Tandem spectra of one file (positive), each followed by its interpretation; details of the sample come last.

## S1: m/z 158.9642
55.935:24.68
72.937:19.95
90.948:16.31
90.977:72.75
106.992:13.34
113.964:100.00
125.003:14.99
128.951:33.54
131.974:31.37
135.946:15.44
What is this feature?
Reads as inorganic or metal-containing ion. Estimated probability 0.80. tR 14 s.

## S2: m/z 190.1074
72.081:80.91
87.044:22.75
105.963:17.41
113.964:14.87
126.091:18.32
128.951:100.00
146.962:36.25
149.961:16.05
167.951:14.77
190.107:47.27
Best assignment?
Best ion formula, uncertain: C8H16NO4+. Much of the strong signal is not assigned to this ion. tR 15 s.

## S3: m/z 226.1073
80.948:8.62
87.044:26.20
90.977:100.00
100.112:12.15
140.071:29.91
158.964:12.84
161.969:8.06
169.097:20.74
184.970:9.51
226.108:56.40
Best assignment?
Fragments with one fitting formula: 169.097 C8H13N2O2+, 140.071 C7H10NO2+, 100.112 C6H14N+, 87.044 C4H7O2+. Formula: undetermined. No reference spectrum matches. tR 17 s.

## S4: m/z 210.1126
70.065:14.59 [C4H8N+]
80.948:17.77
86.096:21.80 [C5H12N+]
136.929:6.88
151.039:13.18 [C8H7O3+ (loss of C3H9N)]
164.107:100.00 [C10H14NO+ (loss of CH2O2)]
165.111:12.76
181.099:6.48
192.102:16.25 [C11H14NO2+ (loss of H2O)]
210.113:98.68 [C11H16NO3+ (precursor)]
What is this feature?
C11H16NO3+; most likely C11H15NO3 as [M+H]+. No structure assigned. Estimated probability 0.85. tR 20 s.

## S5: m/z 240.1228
59.050:28.81 [C3H7O+]
101.060:100.00 [C5H9O2+]
102.063:4.05
240.123:67.63 [C12H18NO4+ (precursor)]
Best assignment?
Best ion formula, uncertain: C12H18NO4+. Estimated probability 0.61. tR 23 s.

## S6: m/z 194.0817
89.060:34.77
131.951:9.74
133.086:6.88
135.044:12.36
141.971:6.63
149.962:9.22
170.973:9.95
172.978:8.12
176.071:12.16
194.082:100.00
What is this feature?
Best ion formula, uncertain: C10H12NO3+. The call may need more than this one scan. tR 34 s.

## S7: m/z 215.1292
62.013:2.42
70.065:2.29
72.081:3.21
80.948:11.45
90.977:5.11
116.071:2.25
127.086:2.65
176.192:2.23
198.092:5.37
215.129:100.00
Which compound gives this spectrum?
Reads as inorganic or metal-containing ion. A better scan would help confirm this. Estimated probability 0.78. tR 34 s.

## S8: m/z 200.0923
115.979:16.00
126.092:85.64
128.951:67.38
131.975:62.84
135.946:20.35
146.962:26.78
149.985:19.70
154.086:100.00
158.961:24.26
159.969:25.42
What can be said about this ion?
Best ion formula, uncertain: C9H14NO4+. Another ion of the same compound would help confirm this. Much of the strong signal is not assigned to this ion. tR 36 s.

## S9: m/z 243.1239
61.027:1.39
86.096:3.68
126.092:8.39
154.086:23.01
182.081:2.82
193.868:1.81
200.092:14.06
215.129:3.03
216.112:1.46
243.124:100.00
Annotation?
Mass differences fit CO to 215.129. Fragments with one fitting formula: 86.096 C5H12N+. Possible markers: 86.096 (leucine or isoleucine immonium). Formula: undetermined. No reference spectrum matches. tR 37 s.

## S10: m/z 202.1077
60.045:12.51 [C2H6NO+]
86.060:10.41 [C4H8NO+]
86.096:7.54 [C5H12N+]
112.112:11.00 [C7H14N+ (loss of C2H2O4)]
129.139:11.66
132.970:9.11
156.102:100.00 [C8H14NO2+ (loss of CH2O2)]
157.105:11.38
176.107:6.85
202.108:9.75 [C9H16NO4+ (precursor)]
Best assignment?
C9H16NO4+; most likely C9H15NO4 as [M+H]+. No structure assigned. Likely class: Carboxylic acids and derivatives. Estimated probability 0.89. tR 49 s.
Possible structures for C9H15NO4 [M+H]+ (probability): CC(C)C(=O)C(=O)NCCCC(=O)O (in silico), p=7% | CCC(C(=O)O)N1CCCC1C(=O)O, p=7% | CCCC(=O)C(=O)NCCCC(=O)O (in silico), p=5% | other, p=81%

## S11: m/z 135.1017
55.935:16.61
59.050:9.22 [C3H7O+ (loss of C3H8O2)]
71.955:5.39
72.937:6.14
73.065:100.00 [C4H9O+ (*CCOCC)]
86.999:6.35
89.060:10.98 [C4H9O2+ (loss of C2H6O)]
90.948:17.44
91.054:23.74
97.007:11.29
Which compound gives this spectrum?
[M+H]+ of C6H14O3, probably 2-(2-Ethoxyethoxy)ethanol, CCOCCOCCO. Likely class: Organooxygen compounds. Estimated probability 0.81. tR 50 s.
Possible structures for C6H14O3 [M+H]+ (probability): 2-(2-Ethoxyethoxy)ethanol, CCOCCOCCO, p=81% | other, p=19%

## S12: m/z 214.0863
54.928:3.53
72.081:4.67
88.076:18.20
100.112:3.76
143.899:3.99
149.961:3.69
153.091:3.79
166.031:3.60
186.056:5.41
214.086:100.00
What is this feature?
Mass differences fit C2H4 to 186.056. Fragments with one fitting formula: 88.076 C4H10NO+, 72.081 C4H10N+. Tentative formulas, best first: C13H12NO2+ (41% of fragment height). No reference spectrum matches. tR 58 s.

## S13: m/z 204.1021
60.045:15.45 [C2H6NO+]
90.977:6.39
112.112:6.08
128.951:7.13
129.139:6.87
146.060:11.13 [C9H8NO+ (loss of C3H6O)]
163.940:10.71
176.107:29.25 [C11H14NO+ (loss of CO)]
188.071:15.66 [C11H10NO2+ (loss of CH4)]
204.102:100.00 [C12H14NO2+ (precursor)]
Which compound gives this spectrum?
Best ion formula, uncertain: C12H14NO2+. Estimated probability 0.67. tR 59 s.

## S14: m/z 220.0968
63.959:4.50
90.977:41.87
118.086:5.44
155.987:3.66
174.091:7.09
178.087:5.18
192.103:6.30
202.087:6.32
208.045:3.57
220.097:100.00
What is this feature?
Best ion formula, uncertain: C12H14NO3+. tR 70 s.

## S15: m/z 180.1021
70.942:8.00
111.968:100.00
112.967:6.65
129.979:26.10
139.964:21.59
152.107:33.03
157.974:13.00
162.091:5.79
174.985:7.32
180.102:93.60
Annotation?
C10H14NO2+; most likely C10H13NO2 as [M+H]+. No structure assigned. Much of the strong signal is not assigned to this ion. tR 122 s.

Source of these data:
Instrument: Q Exactive
Preparation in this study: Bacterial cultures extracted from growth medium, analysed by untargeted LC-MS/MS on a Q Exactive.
Run type: pooled QC
Project: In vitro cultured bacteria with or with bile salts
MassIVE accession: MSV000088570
